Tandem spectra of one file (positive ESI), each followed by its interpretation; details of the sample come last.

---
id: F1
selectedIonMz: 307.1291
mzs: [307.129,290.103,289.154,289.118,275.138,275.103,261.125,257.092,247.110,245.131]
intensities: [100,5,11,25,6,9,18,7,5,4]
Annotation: Ion formula probably C15H19N2O5+. Retention time: 3.3 min.
Peak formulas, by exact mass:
257.092 C14H13N2O3+
275.103 C14H15N2O4+
289.118 C15H17N2O4+
290.103 C15H16NO5+
307.129 precursor

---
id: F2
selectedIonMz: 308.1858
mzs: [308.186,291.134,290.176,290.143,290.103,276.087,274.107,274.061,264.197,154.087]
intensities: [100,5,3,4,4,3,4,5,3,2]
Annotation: Ion formula probably C17H26NO4+. This scan alone may not settle the call. Retention time: 3.4 min.

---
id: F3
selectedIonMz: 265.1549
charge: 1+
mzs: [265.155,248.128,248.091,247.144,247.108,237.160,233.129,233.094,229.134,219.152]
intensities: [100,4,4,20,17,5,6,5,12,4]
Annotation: Ion C14H21N2O3+, likely [M+H]+ of C14H20N2O3; structure open. This scan alone may not settle the call. Retention time: 3.3 min.
Peak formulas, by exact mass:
229.134 C14H17N2O+
233.129 C13H17N2O2+
237.160 C13H21N2O2+
247.144 C14H19N2O2+
248.128 C14H18NO3+
265.155 precursor
Possible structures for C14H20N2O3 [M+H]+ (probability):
2-(5-aminopentanoylamino)-3-phenylpropanoic acid, NCCCCC(=O)NC(Cc1ccccc1)C(=O)O (17%)
Valylphenylalanine, CC(C)C(N)C(=O)NC(Cc1ccccc1)C(=O)O (3%)
Phenamide, CC(C)(N)CC(=O)NC(Cc1ccccc1)C(=O)O (3%)
none of these (77%)

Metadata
Source given for the study: environmental samples
Acquired on: Q Exactive
Preparation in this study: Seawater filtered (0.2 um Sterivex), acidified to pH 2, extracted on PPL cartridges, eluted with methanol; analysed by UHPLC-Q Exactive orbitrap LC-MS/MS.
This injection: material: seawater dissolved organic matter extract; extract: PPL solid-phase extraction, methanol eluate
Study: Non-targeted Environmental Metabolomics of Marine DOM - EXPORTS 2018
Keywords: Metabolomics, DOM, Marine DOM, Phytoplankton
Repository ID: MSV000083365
